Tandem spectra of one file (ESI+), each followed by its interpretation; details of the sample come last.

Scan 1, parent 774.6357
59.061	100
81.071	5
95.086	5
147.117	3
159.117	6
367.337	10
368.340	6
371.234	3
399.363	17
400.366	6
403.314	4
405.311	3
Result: Low-mass fragments fit 95.086 C7H11+, 81.071 C6H9+, 59.061 C2H7N2+. No formula scored well. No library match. RT 952 s.

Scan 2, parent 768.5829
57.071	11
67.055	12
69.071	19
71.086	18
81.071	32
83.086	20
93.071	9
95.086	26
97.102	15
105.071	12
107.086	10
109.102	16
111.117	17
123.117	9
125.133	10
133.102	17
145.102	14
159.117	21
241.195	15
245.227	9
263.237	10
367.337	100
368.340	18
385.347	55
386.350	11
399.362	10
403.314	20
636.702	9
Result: Ion formula probably C40H82NO12+. The call may need more than this one scan. (p = 0.61). RT 951 s.
Structure candidates for C40H78O12 [M+NH4]+, most likely first: CCCCCCCCCCCC(=O)OCCOCCOCCOCCOCCOCCOCCOCCOCCOC(=O)CCCCCCCCC, p=23% | other, p=77%

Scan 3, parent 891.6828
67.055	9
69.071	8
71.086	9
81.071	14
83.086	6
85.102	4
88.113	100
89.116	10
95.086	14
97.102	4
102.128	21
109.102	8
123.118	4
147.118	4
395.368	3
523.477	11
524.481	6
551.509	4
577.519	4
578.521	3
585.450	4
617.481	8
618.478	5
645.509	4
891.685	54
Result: Low-mass fragments fit 102.128 C6H16N+, 95.086 C7H11+, 88.113 C5H14N+, 81.071 C6H9+, 71.086 C5H11+. No formula scored well. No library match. RT 950 s.

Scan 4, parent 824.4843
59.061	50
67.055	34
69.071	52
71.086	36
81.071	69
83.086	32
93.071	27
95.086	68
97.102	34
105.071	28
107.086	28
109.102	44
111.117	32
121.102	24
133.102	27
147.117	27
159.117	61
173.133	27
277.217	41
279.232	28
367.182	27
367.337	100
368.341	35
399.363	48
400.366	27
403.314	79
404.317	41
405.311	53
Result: Low-mass fragments fit 109.102 C8H13+, 95.086 C7H11+, 81.071 C6H9+, 69.071 C5H9+, 59.061 C2H7N2+. No formula scored well. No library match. RT 951 s.

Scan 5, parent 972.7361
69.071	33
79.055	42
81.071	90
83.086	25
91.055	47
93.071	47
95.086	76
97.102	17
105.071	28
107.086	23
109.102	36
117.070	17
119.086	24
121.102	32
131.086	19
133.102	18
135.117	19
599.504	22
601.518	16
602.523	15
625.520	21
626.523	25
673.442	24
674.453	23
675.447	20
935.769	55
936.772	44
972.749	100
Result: Low-mass fragments fit 95.086 C7H11+, 93.071 C7H9+, 91.055 C7H7+, 81.071 C6H9+, 79.055 C6H7+. No formula scored well. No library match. RT 950 s.

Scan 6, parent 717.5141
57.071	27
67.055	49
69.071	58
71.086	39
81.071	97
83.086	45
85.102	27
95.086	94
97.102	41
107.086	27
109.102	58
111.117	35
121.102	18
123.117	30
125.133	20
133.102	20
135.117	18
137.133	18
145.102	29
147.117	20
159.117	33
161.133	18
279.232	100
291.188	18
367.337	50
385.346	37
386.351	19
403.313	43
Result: Low-mass fragments fit 109.102 C8H13+, 95.086 C7H11+, 81.071 C6H9+, 69.071 C5H9+, 67.055 C5H7+. No formula scored well. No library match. RT 951 s.

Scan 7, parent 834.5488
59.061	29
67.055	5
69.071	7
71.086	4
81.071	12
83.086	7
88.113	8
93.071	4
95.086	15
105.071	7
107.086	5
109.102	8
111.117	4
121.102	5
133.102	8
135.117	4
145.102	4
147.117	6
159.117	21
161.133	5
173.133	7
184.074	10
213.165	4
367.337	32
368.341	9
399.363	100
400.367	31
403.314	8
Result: Low-mass fragments fit 109.102 C8H13+, 95.086 C7H11+, 88.113 C5H14N+, 81.071 C6H9+, 59.061 C2H7N2+. No formula scored well. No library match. RT 952 s.

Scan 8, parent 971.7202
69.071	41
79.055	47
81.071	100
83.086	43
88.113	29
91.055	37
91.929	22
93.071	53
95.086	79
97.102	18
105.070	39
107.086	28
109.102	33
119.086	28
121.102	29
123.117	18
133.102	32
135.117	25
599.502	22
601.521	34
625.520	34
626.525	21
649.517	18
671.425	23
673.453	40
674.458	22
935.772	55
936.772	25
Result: Low-mass fragments fit 95.086 C7H11+, 93.071 C7H9+, 83.086 C6H11+, 81.071 C6H9+, 79.055 C6H7+. No formula scored well. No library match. RT 951 s.

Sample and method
Sample origin: Homo sapiens
Instrument: Q-Exactive
Preparation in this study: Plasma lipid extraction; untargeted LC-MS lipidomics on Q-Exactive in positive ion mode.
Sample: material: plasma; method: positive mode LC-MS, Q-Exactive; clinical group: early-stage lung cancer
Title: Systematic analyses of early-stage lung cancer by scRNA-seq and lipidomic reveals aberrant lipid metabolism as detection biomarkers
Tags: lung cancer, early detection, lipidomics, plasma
